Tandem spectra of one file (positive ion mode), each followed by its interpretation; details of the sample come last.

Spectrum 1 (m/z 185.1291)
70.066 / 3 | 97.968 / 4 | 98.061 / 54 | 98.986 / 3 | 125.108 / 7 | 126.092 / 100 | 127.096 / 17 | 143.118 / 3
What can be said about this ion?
Likely N-[3-(2-oxopyrrolidin-1-yl)propyl]acetamide, CC(=O)NCCCN1CCCC1=O (C9H16N2O2, [M+H]+). Confidence 0.77. RT = 44 s.
Peak assignments: 98.061 C5H8NO+ (loss of C4H9NO) | 125.108 C7H13N2+ (loss of C2H4O2) | 126.092 C7H12NO+ (loss of C2H5NO)
Possible structures for C9H16N2O2 [M+H]+ (probability): N-[3-(2-oxopyrrolidin-1-yl)propyl]acetamide, CC(=O)NCCCN1CCCC1=O, p=77% | something else, p=23%

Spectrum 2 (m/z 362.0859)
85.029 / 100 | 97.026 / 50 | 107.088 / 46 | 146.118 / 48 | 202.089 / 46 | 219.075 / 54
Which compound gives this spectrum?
Likely formula C15H17NO8 ([M+Na]+, ion C15H17NNaO8+). Another ion of the same compound would help confirm this. Confidence 0.78. RT = 167 s.
Peak assignments: 85.029 C4H5O2+ | 97.026 C3H6NaO2+ | 202.089 C12H12NO2+

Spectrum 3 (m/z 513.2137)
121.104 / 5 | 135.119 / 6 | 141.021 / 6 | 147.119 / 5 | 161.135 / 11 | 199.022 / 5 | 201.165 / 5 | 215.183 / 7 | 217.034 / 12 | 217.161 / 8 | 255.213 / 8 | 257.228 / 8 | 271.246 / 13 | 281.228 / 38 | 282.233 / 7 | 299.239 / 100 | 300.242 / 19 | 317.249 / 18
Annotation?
Small ions: 161.135 C12H17+, 135.119 C10H15+. No confident formula. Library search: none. RT = 298 s

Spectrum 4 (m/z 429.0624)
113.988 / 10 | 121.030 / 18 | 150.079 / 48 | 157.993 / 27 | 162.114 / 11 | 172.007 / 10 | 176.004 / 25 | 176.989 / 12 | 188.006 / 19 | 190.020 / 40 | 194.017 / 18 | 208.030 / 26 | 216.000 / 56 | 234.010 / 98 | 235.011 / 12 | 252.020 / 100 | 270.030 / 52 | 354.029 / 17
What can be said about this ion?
Neutral losses: C2H5NO2 to 354.029. Formula candidates: C16H17N2O10S+, score 0.14. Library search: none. RT = 164 s

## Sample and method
Sample origin: Homo sapiens
Instrument: maXis
Sample: clinical group: pregnant; method: C18 RP-UHPLC, positive, Bruker maXis Impact; treatment: before probiotic supplement; material: urine
Dataset: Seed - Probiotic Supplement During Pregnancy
Tags: vaginal swabs, rectal swabs, urine, probiotic, pregnant
Repository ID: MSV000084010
